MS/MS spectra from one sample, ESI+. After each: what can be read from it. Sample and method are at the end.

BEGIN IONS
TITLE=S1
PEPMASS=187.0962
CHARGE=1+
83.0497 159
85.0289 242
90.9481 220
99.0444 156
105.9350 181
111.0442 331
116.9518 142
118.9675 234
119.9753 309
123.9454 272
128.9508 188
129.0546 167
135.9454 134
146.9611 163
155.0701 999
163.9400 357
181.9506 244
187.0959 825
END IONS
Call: Best ion formula, uncertain: C9H15O4+. Retention time: 0.8 min.

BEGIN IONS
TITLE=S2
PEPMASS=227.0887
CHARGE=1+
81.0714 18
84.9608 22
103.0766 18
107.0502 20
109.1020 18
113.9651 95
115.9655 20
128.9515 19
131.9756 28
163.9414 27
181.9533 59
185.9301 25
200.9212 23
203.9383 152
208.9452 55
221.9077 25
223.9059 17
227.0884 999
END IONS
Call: Likely inorganic or metal-containing ion. Retention time: 0.8 min.

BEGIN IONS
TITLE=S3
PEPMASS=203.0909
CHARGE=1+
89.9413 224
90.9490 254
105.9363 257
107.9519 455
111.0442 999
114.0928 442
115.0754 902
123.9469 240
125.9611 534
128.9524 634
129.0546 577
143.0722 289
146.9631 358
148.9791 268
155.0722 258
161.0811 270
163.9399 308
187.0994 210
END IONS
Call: Likely formula C9H14O5 ([M+H]+, ion C9H15O5+). Retention time: 0.8 min.

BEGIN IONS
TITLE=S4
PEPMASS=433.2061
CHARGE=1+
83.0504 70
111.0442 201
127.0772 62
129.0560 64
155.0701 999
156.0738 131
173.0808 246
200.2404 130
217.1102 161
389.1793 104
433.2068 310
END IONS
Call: [2M+H]+ of C10H16O5; best candidate, uncertain: Lactone G (AA-DEG), O=C1CCCCC(=O)OCCOCCO1. This ion alone may not settle the call. Retention time: 0.8 min.
Peak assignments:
- 433.2068 = C20H33O10+ precursor
- 173.0808 = C8H13O4+
- 155.0701 = C8H11O3+
- 111.0442 = C6H7O2+

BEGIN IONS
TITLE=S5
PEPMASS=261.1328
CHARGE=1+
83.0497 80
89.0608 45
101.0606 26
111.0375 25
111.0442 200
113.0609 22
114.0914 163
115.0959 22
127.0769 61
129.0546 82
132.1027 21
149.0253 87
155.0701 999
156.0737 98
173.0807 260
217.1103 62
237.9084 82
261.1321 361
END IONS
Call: Likely magnesium adduct ion: MgC12H19N3O2+. Retention time: 0.8 min.

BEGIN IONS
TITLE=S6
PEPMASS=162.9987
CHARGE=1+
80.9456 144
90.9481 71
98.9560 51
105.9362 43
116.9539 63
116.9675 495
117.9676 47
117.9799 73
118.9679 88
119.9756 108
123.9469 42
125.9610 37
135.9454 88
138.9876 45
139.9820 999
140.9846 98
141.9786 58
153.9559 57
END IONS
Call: Likely inorganic or metal-containing ion. Retention time: 0.8 min.

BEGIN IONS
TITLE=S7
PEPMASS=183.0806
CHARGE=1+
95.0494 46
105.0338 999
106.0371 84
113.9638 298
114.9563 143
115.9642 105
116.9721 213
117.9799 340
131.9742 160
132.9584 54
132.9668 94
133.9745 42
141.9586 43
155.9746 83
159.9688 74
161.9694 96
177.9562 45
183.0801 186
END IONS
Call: Likely Benzophenone, O=C(c1ccccc1)c1ccccc1 (C13H10O, [M+H]+). Much of the strong signal is not assigned to this ion. Retention time: 0.8 min.

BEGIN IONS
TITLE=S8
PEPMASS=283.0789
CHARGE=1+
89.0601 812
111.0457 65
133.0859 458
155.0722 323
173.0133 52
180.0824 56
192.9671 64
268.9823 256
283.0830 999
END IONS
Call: By mass alone: 133.0859 C6H13O3+, 89.0601 C4H9O2+. Commonly read as 133.0859 (polyethylene glycol unit), 89.0601 (polyethylene glycol unit), though other structures fit. No formula scored well. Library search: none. Retention time: 0.8 min.

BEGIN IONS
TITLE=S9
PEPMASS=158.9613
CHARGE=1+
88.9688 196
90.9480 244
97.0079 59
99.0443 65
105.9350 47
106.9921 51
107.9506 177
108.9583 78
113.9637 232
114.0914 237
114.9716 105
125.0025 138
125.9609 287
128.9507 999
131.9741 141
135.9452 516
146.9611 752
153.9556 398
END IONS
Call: Likely inorganic or metal-containing ion. Retention time: 0.8 min.

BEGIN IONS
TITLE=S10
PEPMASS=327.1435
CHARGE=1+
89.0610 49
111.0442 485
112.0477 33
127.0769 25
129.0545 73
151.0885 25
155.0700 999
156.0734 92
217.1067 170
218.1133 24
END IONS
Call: Best ion formula, uncertain: C16H23O7+. Retention time: 0.8 min.
Peak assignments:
- 217.1067 = C10H17O5+
- 155.0700 = C8H11O3+
- 129.0545 = C6H9O3+
- 111.0442 = C6H7O2+

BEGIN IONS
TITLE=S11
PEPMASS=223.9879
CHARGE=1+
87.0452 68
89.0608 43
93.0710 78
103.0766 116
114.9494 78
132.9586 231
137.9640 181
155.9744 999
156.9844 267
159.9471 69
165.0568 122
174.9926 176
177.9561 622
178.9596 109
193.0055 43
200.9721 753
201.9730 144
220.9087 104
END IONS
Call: Likely inorganic or metal-containing ion. Retention time: 0.8 min.

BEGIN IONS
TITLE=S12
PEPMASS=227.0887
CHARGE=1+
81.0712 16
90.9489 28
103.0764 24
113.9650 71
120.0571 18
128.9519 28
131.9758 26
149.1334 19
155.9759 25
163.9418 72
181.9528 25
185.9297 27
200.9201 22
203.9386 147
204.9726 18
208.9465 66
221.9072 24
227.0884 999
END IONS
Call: Likely inorganic or metal-containing ion. Retention time: 0.9 min.

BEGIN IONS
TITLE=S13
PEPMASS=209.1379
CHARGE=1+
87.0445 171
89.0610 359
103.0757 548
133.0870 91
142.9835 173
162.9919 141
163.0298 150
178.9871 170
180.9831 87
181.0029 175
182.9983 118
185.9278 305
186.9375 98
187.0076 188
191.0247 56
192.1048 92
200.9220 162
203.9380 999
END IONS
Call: Likely formula C9H20O5 ([M+H]+, ion C9H21O5+). Much of the strong signal is not assigned to this ion. Retention time: 0.9 min.

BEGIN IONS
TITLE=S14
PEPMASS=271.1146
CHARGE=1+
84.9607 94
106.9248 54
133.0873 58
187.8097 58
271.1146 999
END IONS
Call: Ion formula C11H20NaO6+; adduct and structure open. This ion alone may not settle the call. Retention time: 0.9 min.

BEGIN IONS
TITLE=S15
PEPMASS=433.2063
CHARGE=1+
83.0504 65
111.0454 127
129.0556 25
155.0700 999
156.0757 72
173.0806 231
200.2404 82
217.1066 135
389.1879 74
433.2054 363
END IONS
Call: [2M+H]+ of C10H16O5; best candidate, uncertain: Lactone G (AA-DEG), O=C1CCCCC(=O)OCCOCCO1. This ion alone may not settle the call. Retention time: 0.9 min.
Peak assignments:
- 433.2054 = C20H33O10+ precursor
- 217.1066 = C10H17O5+
- 173.0806 = C8H13O4+
- 155.0700 = C8H11O3+

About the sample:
Mass spectrometer: Q Exactive
Preparation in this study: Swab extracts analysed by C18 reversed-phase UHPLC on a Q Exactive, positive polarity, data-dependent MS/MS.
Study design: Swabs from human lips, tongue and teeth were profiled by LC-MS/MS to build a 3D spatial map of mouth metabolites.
Run type: standard
Method: C18 RP-UHPLC, Q Exactive, positive mode
Dataset: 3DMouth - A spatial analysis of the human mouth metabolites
Tags: Human, Swab, Mouth, Teeth
MassIVE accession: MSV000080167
